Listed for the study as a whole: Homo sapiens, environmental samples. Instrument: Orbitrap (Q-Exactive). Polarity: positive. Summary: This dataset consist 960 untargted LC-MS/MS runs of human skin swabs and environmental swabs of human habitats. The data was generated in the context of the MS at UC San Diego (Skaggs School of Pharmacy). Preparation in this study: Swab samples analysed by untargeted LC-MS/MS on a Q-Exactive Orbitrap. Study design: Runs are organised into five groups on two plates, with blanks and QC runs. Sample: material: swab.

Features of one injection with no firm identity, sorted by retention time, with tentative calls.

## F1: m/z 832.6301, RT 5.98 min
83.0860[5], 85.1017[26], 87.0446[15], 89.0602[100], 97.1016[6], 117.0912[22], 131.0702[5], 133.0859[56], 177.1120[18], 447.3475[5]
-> Tentatively CCCCCCCCCCCCCCCCOCCOCCOCCOCCOCCOCCOCCOCCOCCOCCOCCOCCOCCO or a related isomer (C42H86O14, [M+NH4]+). Likely class: Organooxygen compounds.
Assigned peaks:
  83.0860 C6H11+
  85.1017 C6H13+
  87.0446 C4H7O2+
  89.0602 C4H9O2+
  97.1016 C7H13+
  117.0912 C6H13O2+
  131.0702 C6H11O3+
  133.0859 C6H13O3+
  177.1120 C8H17O4+
  447.3475 C28H47O4+

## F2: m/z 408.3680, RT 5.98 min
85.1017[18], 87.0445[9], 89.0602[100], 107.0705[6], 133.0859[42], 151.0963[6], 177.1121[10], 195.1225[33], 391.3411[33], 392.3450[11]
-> Tentatively 2-[2-[2-(2-tetradecoxyethoxy)ethoxy]ethoxy]ethanol, CCCCCCCCCCCCCCOCCOCCOCCOCCO or a related isomer (C22H46O5, [M+NH4]+). Likely class: Organooxygen compounds.
Assigned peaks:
  85.1017 C6H13+
  87.0445 C4H7O2+
  107.0705 C4H11O3+
  151.0963 C6H15O4+
  195.1225 C8H19O5+
  391.3411 C22H47O5+ (NH3 lost)
Ranked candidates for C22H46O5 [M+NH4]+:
  2-[2-[2-(2-tetradecoxyethoxy)ethoxy]ethoxy]ethanol, CCCCCCCCCCCCCCOCCOCCOCCOCCO (69%)
  not listed (31%)

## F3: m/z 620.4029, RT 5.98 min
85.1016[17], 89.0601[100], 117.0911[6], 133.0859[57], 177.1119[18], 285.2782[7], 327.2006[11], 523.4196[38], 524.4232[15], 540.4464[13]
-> Likely CCCCCCCCCCCCCCOCCOCCOCCOCCOCCOCCOCCOS(=O)(=O)O or a close isomer (C28H58O11S, [M+NH4]+). Likely class: Organic sulfuric acids and derivatives.
Assigned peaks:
  85.1016 C6H13+
  89.0601 C4H9O2+
  117.0911 C6H13O2+
  133.0859 C6H13O3+
  177.1119 C8H17O4+
  285.2782 C18H37O2+
  327.2006 C14H31O8+
  523.4196 C28H59O8+ (H3NO3S lost)
Ranked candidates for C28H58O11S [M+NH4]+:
  CCCCCCCCCCCCCCOCCOCCOCCOCCOCCOCCOCCOS(=O)(=O)O (72%)
  not listed (28%)

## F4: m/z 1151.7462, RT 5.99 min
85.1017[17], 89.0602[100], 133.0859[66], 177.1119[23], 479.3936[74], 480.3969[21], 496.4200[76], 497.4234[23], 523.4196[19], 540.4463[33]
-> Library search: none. No confident formula. Low-mass fragments fit 133.0859 C6H13O3+, 89.0602 C4H9O2+, 85.1017 C6H13+.

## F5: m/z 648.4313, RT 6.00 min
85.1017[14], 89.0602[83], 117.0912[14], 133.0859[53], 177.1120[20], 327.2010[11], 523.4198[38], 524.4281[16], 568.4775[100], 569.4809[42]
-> Best ion formula, uncertain: C33H62NO11+. This spectrum alone may not be enough to confirm it.
Assigned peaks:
  85.1017 C6H13+
  89.0602 C4H9O2+
  117.0912 C6H13O2+
  133.0859 C6H13O3+
  177.1120 C8H17O4+
  327.2010 C14H31O8+
  523.4198 C28H59O8+

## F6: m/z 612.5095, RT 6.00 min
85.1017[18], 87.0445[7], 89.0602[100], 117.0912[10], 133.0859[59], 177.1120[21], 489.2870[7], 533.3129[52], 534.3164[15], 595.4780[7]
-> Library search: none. No confident formula. Low-mass fragments fit 133.0859 C6H13O3+, 117.0912 C6H13O2+, 89.0602 C4H9O2+, 87.0445 C4H7O2+, 85.1017 C6H13+.

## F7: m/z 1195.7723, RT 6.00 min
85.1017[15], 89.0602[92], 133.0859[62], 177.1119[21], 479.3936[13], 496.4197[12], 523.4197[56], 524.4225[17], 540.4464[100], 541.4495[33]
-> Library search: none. No confident formula. Low-mass fragments fit 133.0859 C6H13O3+, 89.0602 C4H9O2+, 85.1017 C6H13+.

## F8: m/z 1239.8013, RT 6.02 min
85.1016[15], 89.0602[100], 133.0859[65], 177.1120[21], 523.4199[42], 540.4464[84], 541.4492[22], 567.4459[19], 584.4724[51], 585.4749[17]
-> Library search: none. No confident formula. Low-mass fragments fit 133.0859 C6H13O3+, 89.0602 C4H9O2+, 85.1016 C6H13+.

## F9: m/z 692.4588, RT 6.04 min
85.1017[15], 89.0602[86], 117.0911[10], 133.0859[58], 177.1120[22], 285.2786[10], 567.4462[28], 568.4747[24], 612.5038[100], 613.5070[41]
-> Best ion formula, uncertain: C35H66NO12+. This spectrum alone may not be enough to confirm it.
Assigned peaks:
  85.1017 C6H13+
  89.0602 C4H9O2+
  117.0911 C6H13O2+
  133.0859 C6H13O3+
  177.1120 C8H17O4+
  285.2786 C18H37O2+
  567.4462 C30H63O9+
Ranked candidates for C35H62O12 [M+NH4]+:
  CCCCCCCCc1ccc(OCCOCCOCCOCCOCCOCCOCCOCCOCCOCCC(=O)O)cc1 (12%)
  CCCCCCCCc1ccc(OCCOCCOCCOCCOCCOCCOCCOCCOCCOCC(=O)OC)cc1 (4%)
  not listed (84%)

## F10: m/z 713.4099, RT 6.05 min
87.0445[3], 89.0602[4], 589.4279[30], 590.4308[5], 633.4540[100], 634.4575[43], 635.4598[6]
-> Tentatively CCCCCCCCCCCCCCOCCOCCOCCOCCOCCOCCOCCOCCOCCOS(=O)(=O)O or a related isomer (C32H66O13S, [M+Na]+).
Assigned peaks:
  589.4279 C30H62NaO9+
  633.4540 C32H66NaO10+ (SO3 lost)
Ranked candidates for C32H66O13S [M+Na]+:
  CCCCCCCCCCCCCCOCCOCCOCCOCCOCCOCCOCCOCCOCCOS(=O)(=O)O (68%)
  not listed (32%)

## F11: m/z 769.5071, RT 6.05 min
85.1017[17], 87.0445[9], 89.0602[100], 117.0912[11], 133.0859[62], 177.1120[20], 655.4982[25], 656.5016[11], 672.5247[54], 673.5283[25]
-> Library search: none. No confident formula. Low-mass fragments fit 133.0859 C6H13O3+, 117.0912 C6H13O2+, 89.0602 C4H9O2+, 87.0445 C4H7O2+, 85.1017 C6H13+.

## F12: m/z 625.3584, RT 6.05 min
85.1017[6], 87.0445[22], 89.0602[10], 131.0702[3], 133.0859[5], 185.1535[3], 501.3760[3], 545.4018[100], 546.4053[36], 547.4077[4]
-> Tentatively CCCCCCCCCCCCCCOCCOCCOCCOCCOCCOCCOCCOS(=O)(=O)O or a related isomer (C28H58O11S, [M+Na]+). Likely class: Organic sulfuric acids and derivatives.
Assigned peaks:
  85.1017 C6H13+
  87.0445 C4H7O2+
  89.0602 C4H9O2+
  133.0859 C6H13O3+
  545.4018 C28H58NaO8+ (SO3 lost)
Ranked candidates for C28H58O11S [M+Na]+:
  CCCCCCCCCCCCCCOCCOCCOCCOCCOCCOCCOCCOS(=O)(=O)O (66%)
  not listed (34%)

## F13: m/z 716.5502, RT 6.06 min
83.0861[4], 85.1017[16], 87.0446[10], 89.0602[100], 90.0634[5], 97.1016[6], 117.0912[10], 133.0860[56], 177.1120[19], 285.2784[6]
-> Tentatively CCCCCCCCCCCCCCOCCOCCOCCOCCOCCOCCOCCOCCOCCOCCOCCO or a related isomer (C36H74O12, [M+NH4]+). Likely class: Organooxygen compounds.
Assigned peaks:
  83.0861 C6H11+
  85.1017 C6H13+
  87.0446 C4H7O2+
  89.0602 C4H9O2+
  97.1016 C7H13+
  117.0912 C6H13O2+
  133.0860 C6H13O3+
  177.1120 C8H17O4+
  285.2784 C18H37O2+
Ranked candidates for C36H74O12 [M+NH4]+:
  CCCCCCCCCCCCCCOCCOCCOCCOCCOCCOCCOCCOCCOCCOCCOCCO (69%)
  not listed (31%)

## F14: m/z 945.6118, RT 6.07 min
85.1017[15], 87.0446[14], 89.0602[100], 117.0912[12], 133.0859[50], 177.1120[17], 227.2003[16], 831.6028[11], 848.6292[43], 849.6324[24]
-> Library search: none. No confident formula. Low-mass fragments fit 133.0859 C6H13O3+, 117.0912 C6H13O2+, 89.0602 C4H9O2+, 87.0446 C4H7O2+, 85.1017 C6H13+.

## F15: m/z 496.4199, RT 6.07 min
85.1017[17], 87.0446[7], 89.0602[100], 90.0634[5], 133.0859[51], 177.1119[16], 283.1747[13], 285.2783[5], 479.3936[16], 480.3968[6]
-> Tentatively 3,6,9,12,15,18-Hexaoxadotriacontan-1-ol, CCCCCCCCCCCCCCOCCOCCOCCOCCOCCOCCO or a related isomer (C26H54O7, [M+NH4]+). Likely class: Organooxygen compounds.
Assigned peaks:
  85.1017 C6H13+
  87.0446 C4H7O2+
  283.1747 C12H27O7+
  479.3936 C26H55O7+ (NH3 lost)
Ranked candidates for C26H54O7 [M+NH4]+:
  3,6,9,12,15,18-Hexaoxadotriacontan-1-ol, CCCCCCCCCCCCCCOCCOCCOCCOCCOCCOCCO (59%)
  not listed (41%)

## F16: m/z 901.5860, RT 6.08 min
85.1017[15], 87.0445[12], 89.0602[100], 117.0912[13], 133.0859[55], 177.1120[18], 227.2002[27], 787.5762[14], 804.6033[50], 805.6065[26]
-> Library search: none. No confident formula. Low-mass fragments fit 133.0859 C6H13O3+, 117.0912 C6H13O2+, 89.0602 C4H9O2+, 87.0445 C4H7O2+, 85.1017 C6H13+.

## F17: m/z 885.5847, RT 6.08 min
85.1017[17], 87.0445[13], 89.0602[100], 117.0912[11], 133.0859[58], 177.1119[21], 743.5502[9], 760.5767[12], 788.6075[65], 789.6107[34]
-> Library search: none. No confident formula. Low-mass fragments fit 133.0859 C6H13O3+, 117.0912 C6H13O2+, 89.0602 C4H9O2+, 87.0445 C4H7O2+, 85.1017 C6H13+.

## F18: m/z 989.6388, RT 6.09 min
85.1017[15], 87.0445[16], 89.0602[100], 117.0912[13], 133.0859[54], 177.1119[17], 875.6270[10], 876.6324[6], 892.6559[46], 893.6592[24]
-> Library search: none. No confident formula. Low-mass fragments fit 133.0859 C6H13O3+, 117.0912 C6H13O2+, 89.0602 C4H9O2+, 87.0445 C4H7O2+, 85.1017 C6H13+.

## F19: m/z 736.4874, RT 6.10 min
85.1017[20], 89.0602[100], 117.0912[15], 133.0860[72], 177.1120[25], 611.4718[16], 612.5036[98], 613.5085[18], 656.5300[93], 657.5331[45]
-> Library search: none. No confident formula. Losses from the precursor: SO3 to 656.5300. Low-mass fragments fit 133.0860 C6H13O3+, 117.0912 C6H13O2+, 89.0602 C4H9O2+, 85.1017 C6H13+.

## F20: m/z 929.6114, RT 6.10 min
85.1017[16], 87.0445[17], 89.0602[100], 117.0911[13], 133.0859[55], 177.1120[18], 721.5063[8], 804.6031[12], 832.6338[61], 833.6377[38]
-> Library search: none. No confident formula. Low-mass fragments fit 133.0859 C6H13O3+, 117.0911 C6H13O2+, 89.0602 C4H9O2+, 87.0445 C4H7O2+, 85.1017 C6H13+.

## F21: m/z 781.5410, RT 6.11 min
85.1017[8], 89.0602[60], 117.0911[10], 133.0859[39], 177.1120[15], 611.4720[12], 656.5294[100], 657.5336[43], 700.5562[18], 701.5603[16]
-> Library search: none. No confident formula. Low-mass fragments fit 133.0859 C6H13O3+, 117.0911 C6H13O2+, 89.0602 C4H9O2+, 85.1017 C6H13+.

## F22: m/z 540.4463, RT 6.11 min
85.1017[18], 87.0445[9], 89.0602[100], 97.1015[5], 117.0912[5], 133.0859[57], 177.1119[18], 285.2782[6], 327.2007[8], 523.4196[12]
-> Tentatively CCCCCCCCCCCCCCOCCOCCOCCOCCOCCOCCOCCO or a related isomer (C28H58O8, [M+NH4]+). Likely class: Organooxygen compounds.
Assigned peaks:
  85.1017 C6H13+
  87.0445 C4H7O2+
  97.1015 C7H13+
  117.0912 C6H13O2+
  285.2782 C18H37O2+
  327.2007 C14H31O8+
  523.4196 C28H59O8+ (NH3 lost)
Ranked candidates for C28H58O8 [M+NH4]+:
  CCCCCCCCCCCCCCOCCOCCOCCOCCOCCOCCOCCO (53%)
  not listed (47%)

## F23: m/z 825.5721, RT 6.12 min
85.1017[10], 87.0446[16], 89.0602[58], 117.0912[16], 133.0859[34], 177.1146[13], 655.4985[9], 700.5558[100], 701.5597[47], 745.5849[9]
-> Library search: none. No confident formula. Low-mass fragments fit 133.0859 C6H13O3+, 117.0912 C6H13O2+, 89.0602 C4H9O2+, 87.0446 C4H7O2+, 85.1017 C6H13+.

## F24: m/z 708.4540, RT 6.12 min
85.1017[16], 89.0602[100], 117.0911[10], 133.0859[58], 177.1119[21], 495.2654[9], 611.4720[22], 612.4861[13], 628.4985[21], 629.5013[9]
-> Ion C32H70NO13S+, likely [M+NH4]+ of C32H66O13S; structure open. Likely class: Organic sulfuric acids and derivatives.
Assigned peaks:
  85.1017 C6H13+
  89.0602 C4H9O2+
  117.0911 C6H13O2+
  133.0859 C6H13O3+
  177.1119 C8H17O4+
  611.4720 C32H67O10+ (H3NO3S lost)
Ranked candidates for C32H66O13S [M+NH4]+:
  CCCCCCCCCCCCCCOCCOCCOCCOCCOCCOCCOCCOCCOCCOS(=O)(=O)O (50%)
  not listed (50%)

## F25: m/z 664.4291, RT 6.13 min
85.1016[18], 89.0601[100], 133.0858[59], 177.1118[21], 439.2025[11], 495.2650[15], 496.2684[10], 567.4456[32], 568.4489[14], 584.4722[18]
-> Ion C30H66NO12S+, likely [M+NH4]+ of C30H62O12S; structure open. Likely class: Organic sulfuric acids and derivatives.
Assigned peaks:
  85.1016 C6H13+
  89.0601 C4H9O2+
  133.0858 C6H13O3+
  177.1118 C8H17O4+
  567.4456 C30H63O9+ (H3NO3S lost)
Ranked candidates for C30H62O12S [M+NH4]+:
  CCCCCCCCCCCCCCOCCOCCOCCOCCOCCOCCOCCOCCOS(=O)(=O)O (50%)
  not listed (50%)

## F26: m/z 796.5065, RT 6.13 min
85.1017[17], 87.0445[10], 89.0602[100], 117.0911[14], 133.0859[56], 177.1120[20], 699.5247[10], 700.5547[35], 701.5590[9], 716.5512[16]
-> Tentatively CCCCCCCCCCCCCCOCCOCCOCCOCCOCCOCCOCCOCCOCCOCCOCCOS(=O)(=O)O or a related isomer (C36H74O15S, [M+NH4]+).
Assigned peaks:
  85.1017 C6H13+
  87.0445 C4H7O2+
  89.0602 C4H9O2+
  117.0911 C6H13O2+
  133.0859 C6H13O3+
  177.1120 C8H17O4+
  699.5247 C36H75O12+ (H3NO3S lost)
Ranked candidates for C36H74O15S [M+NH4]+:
  CCCCCCCCCCCCCCOCCOCCOCCOCCOCCOCCOCCOCCOCCOCCOCCOS(=O)(=O)O (55%)
  not listed (45%)

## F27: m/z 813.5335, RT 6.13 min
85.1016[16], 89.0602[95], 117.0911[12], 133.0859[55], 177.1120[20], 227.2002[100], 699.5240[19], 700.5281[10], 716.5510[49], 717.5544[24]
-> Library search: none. No confident formula. Low-mass fragments fit 133.0859 C6H13O3+, 117.0911 C6H13O2+, 89.0602 C4H9O2+, 85.1016 C6H13+.

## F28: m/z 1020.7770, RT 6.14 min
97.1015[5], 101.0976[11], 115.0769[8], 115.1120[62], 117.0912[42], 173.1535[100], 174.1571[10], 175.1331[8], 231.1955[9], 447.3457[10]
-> Best ion formula, uncertain: C52H110NO17+.
Assigned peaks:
  97.1015 C7H13+
  115.1120 C7H15O+
  117.0912 C6H13O2+
  173.1535 C10H21O2+
  175.1331 C9H19O3+
  231.1955 C13H27O3+
  447.3457 C28H47O4+
Ranked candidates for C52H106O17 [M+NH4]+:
  CCCCOCC(C)OCC(C)OCC(C)OCC(C)OCC(C)OCC(C)OCC(C)OCC(C)OCC(C)OCC(C)OCC(C)OCC(C)OCC(C)OCC(C)OCC(C)OCC(C)O (48%)
  not listed (52%)

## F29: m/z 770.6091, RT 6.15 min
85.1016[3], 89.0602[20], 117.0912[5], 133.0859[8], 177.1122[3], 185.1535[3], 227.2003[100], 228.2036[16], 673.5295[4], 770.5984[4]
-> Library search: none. No confident formula. Low-mass fragments fit 133.0859 C6H13O3+, 89.0602 C4H9O2+.

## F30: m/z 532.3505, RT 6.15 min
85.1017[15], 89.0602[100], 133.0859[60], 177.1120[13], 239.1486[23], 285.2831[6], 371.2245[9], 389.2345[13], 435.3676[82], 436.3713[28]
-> Tentatively CCCCCCCCCCCCCCOCCOCCOCCOCCOCCOS(=O)(=O)O or a related isomer (C24H50O9S, [M+NH4]+).
Assigned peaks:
  85.1017 C6H13+
  89.0602 C4H9O2+
  133.0859 C6H13O3+
  177.1120 C8H17O4+
  239.1486 C10H23O6+
  435.3676 C24H51O6+ (H3NO3S lost)
Ranked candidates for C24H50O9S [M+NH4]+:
  CCCCCCCCCCCCCCOCCOCCOCCOCCOCCOS(=O)(=O)O (58%)
  not listed (42%)
